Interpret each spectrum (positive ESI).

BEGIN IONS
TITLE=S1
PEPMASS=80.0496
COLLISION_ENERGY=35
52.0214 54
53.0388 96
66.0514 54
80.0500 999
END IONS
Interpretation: The ion is C5H6N+. Eluted at 0.1 min.

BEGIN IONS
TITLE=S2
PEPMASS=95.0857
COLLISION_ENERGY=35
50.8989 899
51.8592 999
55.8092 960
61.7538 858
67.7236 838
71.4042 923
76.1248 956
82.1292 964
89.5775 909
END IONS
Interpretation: The ion is C7H11+. This scan alone may not settle the call. Some main peaks are unassigned, so the spectrum may be mixed. Eluted at 0.1 min.

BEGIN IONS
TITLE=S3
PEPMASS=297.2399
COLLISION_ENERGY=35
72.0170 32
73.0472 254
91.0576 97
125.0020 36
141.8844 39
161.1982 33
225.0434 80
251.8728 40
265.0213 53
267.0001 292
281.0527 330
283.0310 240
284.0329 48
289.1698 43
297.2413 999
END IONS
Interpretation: The ion is C16H34NaO3+. This ion alone may not settle the call. Some main peaks are unassigned, so the spectrum may be mixed. Eluted at 0.1 min.

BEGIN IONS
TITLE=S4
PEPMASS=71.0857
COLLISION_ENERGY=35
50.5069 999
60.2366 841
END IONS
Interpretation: The ion is C5H11+. Possibly formed in the source. Some main peaks are unassigned, so the spectrum may be mixed. Eluted at 0.1 min.

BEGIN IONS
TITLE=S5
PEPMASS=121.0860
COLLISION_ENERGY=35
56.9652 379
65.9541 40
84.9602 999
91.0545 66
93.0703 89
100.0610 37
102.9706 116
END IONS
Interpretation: The ion is C5H13O3+. This ion alone may not settle the call. Some main peaks are unassigned, so the spectrum may be mixed. The spectrum may be mixed. Eluted at 0.1 min.

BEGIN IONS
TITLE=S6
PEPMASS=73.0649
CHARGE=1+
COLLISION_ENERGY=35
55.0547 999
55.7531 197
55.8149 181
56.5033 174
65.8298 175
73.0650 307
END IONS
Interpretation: The ion is C4H9O+. This scan alone may not settle the call. Estimated probability 0.98. Eluted at 0.2 min.
Chance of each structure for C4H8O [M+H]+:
  2-methylpropanal, CC(C)C=O 13%
  Butanone, CCC(C)=O 7%
  Butanal, CCCC=O 3%
  other 77%
Peak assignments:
  73.0650 C4H9O+ (precursor)
  55.0547 C4H7+ (loss of H2O)

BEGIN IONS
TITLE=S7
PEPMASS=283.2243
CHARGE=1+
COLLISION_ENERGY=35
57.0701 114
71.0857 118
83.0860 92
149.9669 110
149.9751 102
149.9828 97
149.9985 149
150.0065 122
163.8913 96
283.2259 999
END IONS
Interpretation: The ion is C15H32NaO3+. This ion alone may not settle the call. Eluted at 0.2 min.

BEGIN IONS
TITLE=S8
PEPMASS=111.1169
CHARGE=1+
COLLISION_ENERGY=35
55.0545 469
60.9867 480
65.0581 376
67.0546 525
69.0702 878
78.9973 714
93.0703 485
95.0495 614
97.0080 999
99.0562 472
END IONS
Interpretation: The ion is C8H15+. Some main peaks are unassigned, so the spectrum may be mixed. The spectrum may be mixed. Eluted at 0.2 min.

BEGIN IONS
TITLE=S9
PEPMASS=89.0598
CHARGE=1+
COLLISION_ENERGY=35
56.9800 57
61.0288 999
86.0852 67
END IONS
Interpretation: C4H9O2+; most likely C4H8O2 as [M+H]+. No structure assigned. Estimated probability 0.77. Eluted at 0.2 min.
Chance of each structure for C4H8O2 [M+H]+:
  Ethyl acetate, CCOC(C)=O 36%
  Isopropyl formate, CC(C)OC=O 7%
  1,3-Dioxane, C1COCOC1 4%
  other 53%
Peak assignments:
  61.0288 C2H5O2+ (loss of C2H4)

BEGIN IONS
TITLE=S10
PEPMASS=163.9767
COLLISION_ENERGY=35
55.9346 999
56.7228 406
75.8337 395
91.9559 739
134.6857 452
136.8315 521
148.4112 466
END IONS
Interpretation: Reads as iron adduct ion (FeC3H8O4+). This scan alone may not settle the call. Estimated probability 0.89. Eluted at 0.2 min.

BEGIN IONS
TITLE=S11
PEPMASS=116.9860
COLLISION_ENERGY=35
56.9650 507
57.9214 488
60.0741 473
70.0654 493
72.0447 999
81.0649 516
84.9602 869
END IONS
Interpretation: Likely inorganic or metal-containing ion. This scan alone may not settle the call. Estimated probability 0.78. Eluted at 0.2 min.

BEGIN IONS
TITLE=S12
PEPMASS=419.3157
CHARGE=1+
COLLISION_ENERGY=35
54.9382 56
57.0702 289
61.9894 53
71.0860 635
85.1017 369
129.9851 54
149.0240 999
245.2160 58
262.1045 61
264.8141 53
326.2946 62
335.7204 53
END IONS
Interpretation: Candidate ion formulas, none certain: C26H43O4+ (61% of fragment height). Top candidate: [M+H]+ of C26H42O4. If C26H43O4+: main product ions: 149.0240 C8H5O3+, 85.1017 C6H13+, 71.0860 C5H11+, 57.0702 C4H9+. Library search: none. Eluted at 0.2 min.

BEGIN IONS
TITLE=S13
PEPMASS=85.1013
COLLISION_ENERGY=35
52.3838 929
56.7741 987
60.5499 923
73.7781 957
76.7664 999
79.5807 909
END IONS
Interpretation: Ion formula probably C6H13+. This scan alone may not settle the call. Some main peaks are unassigned, so the spectrum may be mixed. The spectrum may be mixed. Eluted at 0.2 min.

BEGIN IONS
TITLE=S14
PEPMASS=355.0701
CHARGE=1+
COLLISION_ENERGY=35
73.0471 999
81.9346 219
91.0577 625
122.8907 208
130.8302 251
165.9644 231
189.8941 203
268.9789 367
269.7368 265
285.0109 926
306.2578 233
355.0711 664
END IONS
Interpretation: Likely siloxane background ion. Estimated probability 0.95. Eluted at 0.2 min.

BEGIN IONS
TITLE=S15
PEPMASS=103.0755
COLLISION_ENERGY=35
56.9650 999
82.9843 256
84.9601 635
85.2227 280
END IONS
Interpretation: C5H11O2+; most likely C5H10O2 as [M+H]+. No structure assigned. Some main peaks are unassigned, so the spectrum may be mixed. The spectrum may be mixed. Eluted at 0.2 min.

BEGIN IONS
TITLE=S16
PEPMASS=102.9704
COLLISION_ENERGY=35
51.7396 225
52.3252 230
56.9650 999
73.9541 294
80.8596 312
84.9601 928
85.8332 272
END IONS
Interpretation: Likely inorganic or metal-containing ion. This scan alone may not settle the call. Estimated probability 0.78. Eluted at 0.2 min.

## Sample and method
Sample origin: Vibrio cholerae
Instrument: Thermo Fusion Orbitrap
Study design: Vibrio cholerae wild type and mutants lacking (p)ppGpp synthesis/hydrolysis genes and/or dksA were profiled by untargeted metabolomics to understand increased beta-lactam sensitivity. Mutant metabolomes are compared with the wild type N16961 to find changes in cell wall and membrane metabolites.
Material: bacterial cells
Method: rp pos
Strain: N16961 background
This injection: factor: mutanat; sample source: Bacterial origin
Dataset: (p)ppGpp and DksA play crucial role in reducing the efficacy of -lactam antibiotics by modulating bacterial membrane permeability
